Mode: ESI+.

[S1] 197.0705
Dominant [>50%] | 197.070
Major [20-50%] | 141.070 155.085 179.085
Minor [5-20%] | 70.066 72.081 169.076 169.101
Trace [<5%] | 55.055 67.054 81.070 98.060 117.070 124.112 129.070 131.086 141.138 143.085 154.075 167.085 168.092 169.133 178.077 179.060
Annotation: Neutral losses: CO to 169.076. Small ions: 169.076 C11H9N2+, 141.070 C11H9+, 129.070 C10H9+, 117.070 C9H9+, 72.081 C4H10N+, 70.066 C4H8N+. It comes off at 3.5 min.

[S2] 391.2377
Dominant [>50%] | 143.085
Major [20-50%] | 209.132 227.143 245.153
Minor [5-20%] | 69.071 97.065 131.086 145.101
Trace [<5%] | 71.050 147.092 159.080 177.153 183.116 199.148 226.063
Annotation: Best ion formula, uncertain: C25H31N2O2+. It comes off at 3.5 min.
Assigned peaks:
  245.153 C16H21O2+
  227.143 C16H19O+
  209.132 C16H17+
  145.101 C11H13+
  143.085 C11H11+
  131.086 C10H11+
  97.065 C6H9O+
  69.071 C5H9+

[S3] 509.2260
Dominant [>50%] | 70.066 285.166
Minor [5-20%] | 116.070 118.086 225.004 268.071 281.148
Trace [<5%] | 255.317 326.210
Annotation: Small ions: 118.086 C5H12NO2+, 116.070 C5H10NO2+, 70.066 C4H8N+. Often a marker: 70.066 (proline immonium); isomers are possible. It comes off at 3.6 min.

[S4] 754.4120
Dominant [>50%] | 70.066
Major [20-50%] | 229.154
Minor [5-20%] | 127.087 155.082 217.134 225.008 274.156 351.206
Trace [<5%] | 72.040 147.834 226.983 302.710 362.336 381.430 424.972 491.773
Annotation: Small ions: 155.082 C7H11N2O2+, 127.087 C6H11N2O+, 70.066 C4H8N+. Often a marker: 70.066 (proline immonium); isomers are possible. It comes off at 3.6 min.

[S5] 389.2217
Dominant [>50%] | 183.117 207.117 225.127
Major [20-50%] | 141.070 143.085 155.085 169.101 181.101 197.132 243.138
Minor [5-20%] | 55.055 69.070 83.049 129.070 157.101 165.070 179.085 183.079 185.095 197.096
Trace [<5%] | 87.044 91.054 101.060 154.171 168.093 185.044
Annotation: Small ions: 169.101 C13H13+, 157.101 C12H13+, 143.085 C11H11+, 129.070 C10H9+, 83.049 C5H7O+, 69.070 C5H9+. It comes off at 3.6 min.

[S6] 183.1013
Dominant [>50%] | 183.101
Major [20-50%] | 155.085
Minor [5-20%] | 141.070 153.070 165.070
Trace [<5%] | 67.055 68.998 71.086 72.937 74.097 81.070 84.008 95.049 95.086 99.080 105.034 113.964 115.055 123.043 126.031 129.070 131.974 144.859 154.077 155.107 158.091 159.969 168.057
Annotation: Best ion formula, uncertain: C10H15O3+. It comes off at 3.6 min.

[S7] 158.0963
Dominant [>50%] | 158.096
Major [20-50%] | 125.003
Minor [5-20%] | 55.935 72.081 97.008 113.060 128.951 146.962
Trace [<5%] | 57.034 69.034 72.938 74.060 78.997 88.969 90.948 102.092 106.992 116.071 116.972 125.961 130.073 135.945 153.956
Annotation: No annotation. It comes off at 3.6 min.

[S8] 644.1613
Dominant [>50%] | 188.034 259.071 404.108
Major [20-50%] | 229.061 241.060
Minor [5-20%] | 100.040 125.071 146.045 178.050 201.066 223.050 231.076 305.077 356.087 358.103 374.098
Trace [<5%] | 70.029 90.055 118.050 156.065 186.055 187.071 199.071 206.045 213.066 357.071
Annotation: Small ions: 146.045 C5H8NO4+, 125.071 C6H9N2O+, 100.040 C4H6NO2+. It comes off at 3.6 min.

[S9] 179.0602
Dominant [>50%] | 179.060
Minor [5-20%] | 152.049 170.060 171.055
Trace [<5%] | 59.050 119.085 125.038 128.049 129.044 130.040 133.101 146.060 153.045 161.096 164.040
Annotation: Ion formula C12H7N2+; adduct and structure open. May be an in-source fragment. It comes off at 3.6 min.

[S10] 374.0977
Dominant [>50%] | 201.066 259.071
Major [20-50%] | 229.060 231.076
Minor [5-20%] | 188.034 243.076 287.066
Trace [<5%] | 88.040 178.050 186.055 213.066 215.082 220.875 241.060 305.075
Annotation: Ion C17H16N3O7+, likely [M+H]+ of C17H15N3O7; structure open. It comes off at 3.7 min.
Assigned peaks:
  287.066 C14H11N2O5+
  259.071 C13H11N2O4+
  243.076 C13H11N2O3+
  241.060 C13H9N2O3+
  231.076 C12H11N2O3+
  229.060 C12H9N2O3+
  201.066 C11H9N2O2+
  188.034 C10H6NO3+
  178.050 C9H8NO3+

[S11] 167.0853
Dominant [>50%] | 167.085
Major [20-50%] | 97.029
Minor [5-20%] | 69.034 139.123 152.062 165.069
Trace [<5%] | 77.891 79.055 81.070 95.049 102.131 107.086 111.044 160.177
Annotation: Ion formula C13H11+; adduct and structure open. May be an in-source fragment. It comes off at 3.7 min.

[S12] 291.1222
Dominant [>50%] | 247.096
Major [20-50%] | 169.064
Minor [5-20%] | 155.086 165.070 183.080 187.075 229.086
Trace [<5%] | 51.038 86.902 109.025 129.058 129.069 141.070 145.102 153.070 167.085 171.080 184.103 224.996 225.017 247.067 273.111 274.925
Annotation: Best ion formula, uncertain: C16H19O5+. It comes off at 3.7 min.
Assigned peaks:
  247.096 C14H15O4+
  229.086 C14H13O3+
  187.075 C12H11O2+
  183.080 C13H11O+
  169.064 C12H9O+
  167.085 C13H11+
  165.070 C13H9+
  155.086 C12H11+
  129.069 C10H9+

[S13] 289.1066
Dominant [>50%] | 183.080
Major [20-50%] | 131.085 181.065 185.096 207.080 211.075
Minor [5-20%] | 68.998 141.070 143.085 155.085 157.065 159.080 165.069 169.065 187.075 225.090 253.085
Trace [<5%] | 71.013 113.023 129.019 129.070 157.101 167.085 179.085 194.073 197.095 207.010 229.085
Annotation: Ion C16H17O5+, likely [M+H]+ of C16H16O5; structure open. It comes off at 3.7 min.
Assigned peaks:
  253.085 C16H13O3+
  211.075 C14H11O2+
  207.080 C15H11O+
  187.075 C12H11O2+
  185.096 C13H13O+
  183.080 C13H11O+
  181.065 C13H9O+
  169.065 C12H9O+
  167.085 C13H11+
  165.069 C13H9+
  159.080 C11H11O+
  157.065 C11H9O+
  155.085 C12H11+
  143.085 C11H11+
  141.070 C11H9+
  131.085 C10H11+
  129.070 C10H9+
  68.998 C3HO2+

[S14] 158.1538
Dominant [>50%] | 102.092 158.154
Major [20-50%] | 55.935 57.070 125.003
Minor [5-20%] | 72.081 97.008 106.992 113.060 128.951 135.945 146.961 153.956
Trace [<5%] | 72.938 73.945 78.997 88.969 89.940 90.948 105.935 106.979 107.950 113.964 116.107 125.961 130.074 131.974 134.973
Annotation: Ion C9H20NO+, likely [M+H]+ of C9H19NO; structure open. It comes off at 3.7 min.

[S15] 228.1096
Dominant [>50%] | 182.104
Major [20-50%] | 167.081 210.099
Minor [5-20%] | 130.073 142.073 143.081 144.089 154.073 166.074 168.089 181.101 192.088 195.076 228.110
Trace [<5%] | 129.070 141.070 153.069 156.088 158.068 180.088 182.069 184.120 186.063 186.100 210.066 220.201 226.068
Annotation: Ion C8H14N5O3+, likely [M+H]+ of C8H13N5O3; structure open. It comes off at 3.8 min.
Assigned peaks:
  228.110 C8H14N5O3+ (precursor)
  210.099 C8H12N5O2+
  192.088 C8H10N5O+
  182.104 C7H12N5O+
  168.089 C6H10N5O+
  154.073 C5H8N5O+
  143.081 C6H11N2O2+

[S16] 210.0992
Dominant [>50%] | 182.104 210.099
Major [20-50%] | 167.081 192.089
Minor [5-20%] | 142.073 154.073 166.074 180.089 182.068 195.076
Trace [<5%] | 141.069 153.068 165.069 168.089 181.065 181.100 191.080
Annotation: Ion C8H12N5O2+, likely [M+H]+ of C8H11N5O2; structure open. It comes off at 3.8 min.
Assigned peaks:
  210.099 C8H12N5O2+ (precursor)
  195.076 C7H9N5O2+•
  192.089 C8H10N5O+
  182.104 C7H12N5O+
  182.068 C6H8N5O2+
  180.089 C7H10N5O+
  168.089 C6H10N5O+
  154.073 C5H8N5O+

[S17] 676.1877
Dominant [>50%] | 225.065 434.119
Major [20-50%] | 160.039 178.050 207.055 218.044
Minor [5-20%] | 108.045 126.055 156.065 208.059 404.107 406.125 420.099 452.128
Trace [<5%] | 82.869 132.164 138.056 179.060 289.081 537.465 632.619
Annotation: Small ions: 126.055 C6H8NO2+, 108.045 C6H6NO+. It comes off at 3.8 min.

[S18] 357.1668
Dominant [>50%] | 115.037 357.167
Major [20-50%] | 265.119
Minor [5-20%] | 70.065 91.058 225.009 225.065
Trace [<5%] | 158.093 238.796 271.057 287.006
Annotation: Best ion formula, uncertain: C19H26NaO5+. It comes off at 3.8 min.
Assigned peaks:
  357.167 C19H26NaO5+ (precursor)
  265.119 C16H18NaO2+
  115.037 C3H8NaO3+

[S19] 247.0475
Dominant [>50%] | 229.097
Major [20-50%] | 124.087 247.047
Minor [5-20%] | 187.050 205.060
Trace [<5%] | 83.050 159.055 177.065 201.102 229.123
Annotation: Ion formula C13H8N2NaO2+; adduct and structure open. Another ion of the same compound would help confirm this. Much of the strong signal is not assigned to this ion. It comes off at 3.8 min.

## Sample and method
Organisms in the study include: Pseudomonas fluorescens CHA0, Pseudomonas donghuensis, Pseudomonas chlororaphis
Acquired on: Q Exactive HF
Preparation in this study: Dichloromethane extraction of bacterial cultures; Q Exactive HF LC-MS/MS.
Sample metadata: extract: dichloromethane
Title: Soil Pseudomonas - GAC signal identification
